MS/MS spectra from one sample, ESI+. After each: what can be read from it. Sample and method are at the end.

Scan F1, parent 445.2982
314.2072(82) / 312.1878(120) = C15H26N3O4+ / 243.1355(156) = C16H19O2+ / 233.1478(554) = C10H21N2O4+ / 231.1634(76) / 229.1527(127) = C11H21N2O3+ / 228.1751(74) = C16H22N+ / 215.1381(380) = C10H19N2O3+ / 213.1577(214) = C11H21N2O2+ / 212.1459(187) / 211.1429(482) = C11H19N2O2+ / 201.1210(244) = C9H17N2O3+ / 197.1257(231) = C10H17N2O2+ / 188.0679(132) / 187.1421(441) = C9H19N2O2+ / 185.1631(497) = C10H21N2O+ / 185.1251(73) / 184.1514(352) / 183.1464(999) / 173.1255(456) / 159.0869(81) = C5H11N4O2+ / 142.1199(94) / 136.0746(324) = C8H10NO+ / 132.1011(273) = C6H14NO2+ / 130.0619(91) / 129.0999(582) / 123.0433(72) = C7H7O2+ / 121.0815(141) / 120.0793(870) / 110.0705(183) = C5H8N3+ / 101.0699(66) = C4H9N2O+ / 86.0952(757) = C5H12N+ / 84.0803(254) = C5H10N+ / 74.0582(81) / 72.0806(67) = C4H10N+ / 70.0646(295) = C4H8N+
C21H41N4O6+; most likely C21H40N4O6 as [M+H]+. No structure assigned. Retention 3.3 min.

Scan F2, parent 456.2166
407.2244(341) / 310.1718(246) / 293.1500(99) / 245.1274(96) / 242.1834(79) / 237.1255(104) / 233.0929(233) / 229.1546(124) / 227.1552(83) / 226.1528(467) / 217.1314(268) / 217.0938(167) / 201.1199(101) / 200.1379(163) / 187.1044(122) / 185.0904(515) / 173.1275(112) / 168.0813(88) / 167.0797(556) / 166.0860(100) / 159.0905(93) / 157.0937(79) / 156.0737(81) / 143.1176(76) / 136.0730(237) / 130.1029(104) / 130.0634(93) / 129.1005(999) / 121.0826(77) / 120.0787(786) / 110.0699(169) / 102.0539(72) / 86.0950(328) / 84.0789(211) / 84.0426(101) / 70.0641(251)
By mass alone: 102.0539 C4H8NO2+, 86.0950 C5H12N+, 84.0789 C5H10N+, 70.0641 C4H8N+. Retention 3.4 min.

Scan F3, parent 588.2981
588.2982(220) = C29H42N5O8+ precursor / 423.2204(31) / 393.1809(21) / 392.1786(94) / 375.1703(34) / 374.1675(105) / 327.1720(107) / 326.1688(567) = C15H24N3O5+ / 308.1564(29) / 298.1736(40) = C14H24N3O4+ / 264.1399(156) / 263.1367(999) = C14H19N2O3+ / 229.1167(33) / 227.0999(31) / 210.0925(26) / 209.0901(222) = C10H13N2O3+ / 201.1213(22) / 199.1067(34) / 198.1294(91) / 197.1267(728) = C10H17N2O2+ / 182.0977(21) / 181.0953(168) = C9H13N2O2+ / 170.1349(98) / 169.1319(895) = C9H17N2O+ / 167.0876(31) / 166.0847(292) = C9H12NO2+ / 120.0787(77) / 70.0645(120) = C4H8N+
[M+H]+ of C29H41N5O8; a weak lead is CC(C)C(NC(=O)C1CCCN1)C(=O)NC(CCC(=O)O)C(=O)N1CCCC1C(=O)NC(Cc1ccccc1)C(=O)O or something close to it. A better scan would help confirm this. Retention 3.3 min.
Structure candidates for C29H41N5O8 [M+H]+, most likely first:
- 63% CC(C)C(NC(=O)C1CCCN1)C(=O)NC(CCC(=O)O)C(=O)N1CCCC1C(=O)NC(Cc1ccccc1)C(=O)O
- 37% not listed

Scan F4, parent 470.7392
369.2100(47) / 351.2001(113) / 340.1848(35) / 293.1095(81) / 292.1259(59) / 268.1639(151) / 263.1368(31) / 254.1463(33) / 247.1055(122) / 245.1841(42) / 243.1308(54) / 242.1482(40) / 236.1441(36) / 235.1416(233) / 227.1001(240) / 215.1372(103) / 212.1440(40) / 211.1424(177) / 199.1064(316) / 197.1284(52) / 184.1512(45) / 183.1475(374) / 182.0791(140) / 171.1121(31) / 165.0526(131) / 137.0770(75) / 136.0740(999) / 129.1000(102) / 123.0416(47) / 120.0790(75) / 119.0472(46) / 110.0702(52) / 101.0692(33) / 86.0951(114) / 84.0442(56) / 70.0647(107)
By mass alone: 86.0951 C5H12N+, 84.0442 C4H6NO+, 70.0647 C4H8N+. Retention 3.3 min.

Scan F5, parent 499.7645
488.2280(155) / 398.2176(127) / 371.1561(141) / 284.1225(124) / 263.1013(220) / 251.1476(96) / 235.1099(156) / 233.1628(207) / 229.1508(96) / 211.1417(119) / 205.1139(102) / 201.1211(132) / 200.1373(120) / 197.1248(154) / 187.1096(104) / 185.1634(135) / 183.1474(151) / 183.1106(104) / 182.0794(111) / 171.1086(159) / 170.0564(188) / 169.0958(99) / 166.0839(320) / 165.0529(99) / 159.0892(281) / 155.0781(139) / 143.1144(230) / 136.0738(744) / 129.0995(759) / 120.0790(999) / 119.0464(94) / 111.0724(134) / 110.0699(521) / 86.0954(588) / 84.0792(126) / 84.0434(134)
By mass alone: 86.0954 C5H12N+, 84.0792 C5H10N+. Retention 3.3 min.

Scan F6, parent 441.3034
441.2975(34) / 324.2254(51) = C17H30N3O3+ / 231.1683(108) = C11H23N2O3+ / 229.1522(47) = C11H21N2O3+ / 227.1733(50) = C12H23N2O2+ / 212.1450(52) / 211.1421(441) = C11H19N2O2+ / 199.1797(94) = C11H23N2O+ / 185.1641(21) / 184.1503(86) / 183.1472(999) = C10H19N2O+ / 173.1294(23) / 136.0737(59) / 129.1000(96) / 120.0794(82) / 110.0697(26) / 86.0957(199) = C5H12N+ / 84.0792(23) / 70.0644(110) = C4H8N+
C22H41N4O5+; most likely C22H40N4O5 as [M+H]+. No structure assigned. A better scan would help confirm this. Retention 3.4 min.

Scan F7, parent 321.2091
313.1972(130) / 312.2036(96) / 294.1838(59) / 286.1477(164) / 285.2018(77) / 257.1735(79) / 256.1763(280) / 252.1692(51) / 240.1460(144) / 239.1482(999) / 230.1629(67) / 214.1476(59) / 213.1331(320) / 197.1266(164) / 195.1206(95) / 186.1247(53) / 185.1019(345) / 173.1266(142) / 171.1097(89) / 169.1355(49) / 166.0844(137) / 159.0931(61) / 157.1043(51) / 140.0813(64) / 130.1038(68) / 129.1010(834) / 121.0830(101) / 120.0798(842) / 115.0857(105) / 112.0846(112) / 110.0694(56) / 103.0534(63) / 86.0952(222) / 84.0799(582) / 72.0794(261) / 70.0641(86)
By mass alone: 115.0857 C5H11N2O+, 86.0952 C5H12N+, 84.0799 C5H10N+, 72.0794 C4H10N+, 70.0641 C4H8N+. Retention 3.3 min.

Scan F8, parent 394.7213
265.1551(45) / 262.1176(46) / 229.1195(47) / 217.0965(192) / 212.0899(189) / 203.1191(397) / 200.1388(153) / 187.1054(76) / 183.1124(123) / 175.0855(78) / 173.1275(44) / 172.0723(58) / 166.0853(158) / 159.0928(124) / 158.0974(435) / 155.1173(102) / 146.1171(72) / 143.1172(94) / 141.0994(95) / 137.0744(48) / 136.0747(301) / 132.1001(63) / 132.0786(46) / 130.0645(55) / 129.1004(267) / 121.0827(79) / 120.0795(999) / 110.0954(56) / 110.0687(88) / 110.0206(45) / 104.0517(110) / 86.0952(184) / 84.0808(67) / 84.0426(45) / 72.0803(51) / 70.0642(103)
By mass alone: 130.0645 C9H8N+, 86.0952 C5H12N+, 84.0808 C5H10N+, 72.0803 C4H10N+, 70.0642 C4H8N+. Retention 3.3 min.

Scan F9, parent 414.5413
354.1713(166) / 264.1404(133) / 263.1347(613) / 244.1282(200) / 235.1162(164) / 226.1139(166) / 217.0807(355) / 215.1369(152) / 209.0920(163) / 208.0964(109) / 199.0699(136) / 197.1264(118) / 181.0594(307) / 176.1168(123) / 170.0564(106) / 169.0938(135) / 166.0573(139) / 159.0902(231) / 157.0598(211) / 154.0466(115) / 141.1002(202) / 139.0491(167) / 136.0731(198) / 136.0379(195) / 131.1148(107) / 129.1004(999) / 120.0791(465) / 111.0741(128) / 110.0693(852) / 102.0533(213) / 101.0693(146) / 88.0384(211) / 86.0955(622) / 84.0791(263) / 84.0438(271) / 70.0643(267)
By mass alone: 102.0533 C4H8NO2+, 101.0693 C4H9N2O+, 88.0384 C3H6NO2+, 86.0955 C5H12N+, 84.0791 C5H10N+, 70.0643 C4H8N+. Retention 3.3 min.

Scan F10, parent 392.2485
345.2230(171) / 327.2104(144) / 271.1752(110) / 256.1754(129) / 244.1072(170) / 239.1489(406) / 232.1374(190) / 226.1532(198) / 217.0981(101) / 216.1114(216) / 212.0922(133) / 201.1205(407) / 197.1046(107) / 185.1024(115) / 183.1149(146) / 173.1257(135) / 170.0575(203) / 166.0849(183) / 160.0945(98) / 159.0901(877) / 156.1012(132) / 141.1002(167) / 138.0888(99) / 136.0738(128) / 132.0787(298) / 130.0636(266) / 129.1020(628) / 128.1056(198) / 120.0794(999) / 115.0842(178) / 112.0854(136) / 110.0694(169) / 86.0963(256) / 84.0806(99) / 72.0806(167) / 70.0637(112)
By mass alone: 86.0963 C5H12N+, 84.0806 C5H10N+, 72.0806 C4H10N+, 70.0637 C4H8N+. Retention 3.3 min.

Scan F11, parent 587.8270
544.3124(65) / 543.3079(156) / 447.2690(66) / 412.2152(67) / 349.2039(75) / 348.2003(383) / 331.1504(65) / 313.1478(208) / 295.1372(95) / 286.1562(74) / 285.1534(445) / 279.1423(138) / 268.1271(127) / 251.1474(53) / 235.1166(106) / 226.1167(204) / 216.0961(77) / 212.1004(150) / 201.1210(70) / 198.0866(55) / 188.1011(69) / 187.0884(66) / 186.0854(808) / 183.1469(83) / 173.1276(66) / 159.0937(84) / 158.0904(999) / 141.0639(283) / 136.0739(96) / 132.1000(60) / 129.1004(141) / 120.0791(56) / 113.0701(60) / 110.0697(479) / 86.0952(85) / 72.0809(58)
By mass alone: 86.0952 C5H12N+, 72.0809 C4H10N+. Retention 3.4 min.

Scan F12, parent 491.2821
235.1419(148) = C13H19N2O2+ / 230.1559(141) / 229.1527(999) = C11H21N2O3+ / 201.1230(21) / 183.1469(37) / 173.1263(36) / 137.0771(49) / 136.0740(479) = C8H10NO+ / 129.1000(58) / 120.0802(37) / 110.0697(46) = C5H8N3+ / 86.0958(37) / 70.0645(81) = C4H8N+
Ion formula probably C25H39N4O6+. Retention 3.2 min.

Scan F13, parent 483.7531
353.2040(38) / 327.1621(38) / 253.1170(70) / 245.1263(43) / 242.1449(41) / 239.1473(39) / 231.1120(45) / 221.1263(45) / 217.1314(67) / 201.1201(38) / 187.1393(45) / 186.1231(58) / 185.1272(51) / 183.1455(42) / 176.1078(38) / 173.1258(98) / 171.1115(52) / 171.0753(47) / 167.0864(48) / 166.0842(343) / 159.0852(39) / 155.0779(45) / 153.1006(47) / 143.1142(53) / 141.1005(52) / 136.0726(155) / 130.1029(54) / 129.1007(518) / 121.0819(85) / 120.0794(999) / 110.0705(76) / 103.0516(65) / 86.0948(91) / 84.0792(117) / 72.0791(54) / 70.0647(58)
By mass alone: 86.0948 C5H12N+, 84.0792 C5H10N+, 72.0791 C4H10N+, 70.0647 C4H8N+. Retention 3.4 min.

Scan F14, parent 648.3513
648.3490(130) = C27H50N7O11+ precursor / 630.3413(77) = C27H48N7O10+ / 517.2568(173) / 499.2466(107) / 431.2579(78) / 416.2120(130) / 415.2517(118) / 398.2007(227) / 388.2164(85) / 370.2042(126) / 304.1289(128) / 303.1278(744) / 302.1708(142) / 286.1164(139) = C15H16N3O3+ / 285.1165(794) / 268.0905(114) / 242.1477(294) = C11H20N3O3+ / 233.1477(358) / 231.0952(80) = C9H15N2O5+ / 228.1320(96) = C10H18N3O3+ / 217.0984(88) / 216.0960(999) / 215.1362(133) / 213.0836(128) / 203.1003(75) / 201.1214(184) = C9H17N2O3+ / 199.0683(95) / 188.1013(102) = C7H14N3O3+ / 187.1420(104) / 181.0585(100) / 173.1269(125) = C8H17N2O2+ / 136.0743(75) = C8H10NO+ / 129.0992(64) / 105.0644(125) = C3H9N2O2+ / 101.0687(96) / 86.0955(186) = C5H12N+
C27H50N7O11+; most likely C27H49N7O11 as [M+H]+. No structure assigned. A better scan would help confirm this. Retention 3.2 min.

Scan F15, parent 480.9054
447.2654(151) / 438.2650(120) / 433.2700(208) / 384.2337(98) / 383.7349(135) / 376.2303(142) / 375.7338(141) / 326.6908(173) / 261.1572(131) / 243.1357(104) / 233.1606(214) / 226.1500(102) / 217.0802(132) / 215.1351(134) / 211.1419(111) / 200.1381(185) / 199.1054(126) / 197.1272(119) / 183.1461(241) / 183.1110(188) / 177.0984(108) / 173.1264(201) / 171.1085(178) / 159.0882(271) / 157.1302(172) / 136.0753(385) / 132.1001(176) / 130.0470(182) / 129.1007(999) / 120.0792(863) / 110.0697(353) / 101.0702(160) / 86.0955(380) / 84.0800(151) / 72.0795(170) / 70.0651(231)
By mass alone: 101.0702 C4H9N2O+, 86.0955 C5H12N+, 84.0800 C5H10N+, 72.0795 C4H10N+, 70.0651 C4H8N+. Retention 3.2 min.

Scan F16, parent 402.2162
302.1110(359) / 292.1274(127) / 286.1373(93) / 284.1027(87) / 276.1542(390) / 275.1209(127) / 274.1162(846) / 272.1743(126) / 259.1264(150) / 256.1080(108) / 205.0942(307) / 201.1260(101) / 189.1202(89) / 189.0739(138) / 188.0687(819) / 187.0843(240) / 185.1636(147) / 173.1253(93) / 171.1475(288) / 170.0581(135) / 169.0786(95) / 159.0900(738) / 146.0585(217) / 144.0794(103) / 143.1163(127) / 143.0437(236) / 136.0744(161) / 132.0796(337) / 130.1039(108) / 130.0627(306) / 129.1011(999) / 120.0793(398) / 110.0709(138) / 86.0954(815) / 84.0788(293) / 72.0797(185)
By mass alone: 86.0954 C5H12N+, 84.0788 C5H10N+, 72.0797 C4H10N+. Retention 3.3 min.

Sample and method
Species: Mus musculus
Acquired on: impact
Method: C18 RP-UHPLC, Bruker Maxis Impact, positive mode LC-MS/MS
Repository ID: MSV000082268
